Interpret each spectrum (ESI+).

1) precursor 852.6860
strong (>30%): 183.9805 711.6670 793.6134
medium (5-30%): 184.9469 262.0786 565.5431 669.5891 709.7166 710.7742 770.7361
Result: Mass differences fit C3H9N to 793.6134, C2H8NO4P to 711.6670. No formula scored well. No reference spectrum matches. RT 3679 s.

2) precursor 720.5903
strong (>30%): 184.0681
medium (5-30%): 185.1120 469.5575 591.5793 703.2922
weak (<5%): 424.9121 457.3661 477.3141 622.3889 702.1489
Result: Tentative composition C40H83NO7P+. Some main peaks are unassigned, so the spectrum may be mixed. RT 3686 s.

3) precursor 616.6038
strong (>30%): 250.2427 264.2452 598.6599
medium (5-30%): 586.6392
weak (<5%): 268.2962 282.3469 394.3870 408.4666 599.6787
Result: The ion is C41H78NO2+. This scan alone may not settle the call. Some main peaks are unassigned, so the spectrum may be mixed. RT 3695 s.

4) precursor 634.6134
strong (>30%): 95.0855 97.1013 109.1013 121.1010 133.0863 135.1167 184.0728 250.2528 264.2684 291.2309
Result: Ranked ion formulas (unconfirmed): C41H80NO3+ (67% of fragment height). If right, neutral C41H79NO3, [M+H]+. Assuming C41H80NO3+: main product ions: 291.2309 C19H31O2+, 264.2684 C18H34N+, 250.2528 C17H32N+, 135.1167 C10H15+, 121.1010 C9H13+, 109.1013 C8H13+, 97.1013 C7H13+, 95.0855 C7H11+. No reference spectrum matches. RT 3695 s.

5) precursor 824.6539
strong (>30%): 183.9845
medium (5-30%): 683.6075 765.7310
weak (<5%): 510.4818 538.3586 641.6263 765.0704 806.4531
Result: Tentative composition C48H91NO7P+. Some main peaks are unassigned, so the spectrum may be mixed. RT 3699 s.

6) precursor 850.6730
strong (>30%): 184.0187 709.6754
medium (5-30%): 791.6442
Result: Tentative composition C50H93NO7P+. This scan alone may not settle the call. RT 3703 s.

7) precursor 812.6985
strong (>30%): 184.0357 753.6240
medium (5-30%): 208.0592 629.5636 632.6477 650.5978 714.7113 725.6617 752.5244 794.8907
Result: A weak lead: HexCer 42:0;O3, C48H95NO9, [M+H-H2O]+. RT 3733 s.
Peak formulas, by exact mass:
- 184.0357 C8H8O5+•
- 725.6617 C45H89O6+ (loss of C3H5NO2)
- 753.6240 C45H85O8+ (loss of C3H9N)

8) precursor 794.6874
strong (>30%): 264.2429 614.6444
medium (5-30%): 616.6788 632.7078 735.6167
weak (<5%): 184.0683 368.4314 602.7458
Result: The ion is C48H92NO7+. This scan alone may not settle the call. RT 3742 s.

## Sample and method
Species: Homo sapiens
MS platform: LTQ Orbitrap Velos
Sample metadata: strain: Calu-3; time: 7 h; extract: MPLEx chloroform/methanol, organic phase (lipids); material: cultured lung cells, lipid extract; method: lipidomics LC-MS/MS, positive mode, C18 column, LTQ Orbitrap Velos; treatment: pandemic H1N1 influenza virus (Cal04)
Dataset: Human Calu-3 cell lipidome response to H1N1
Repository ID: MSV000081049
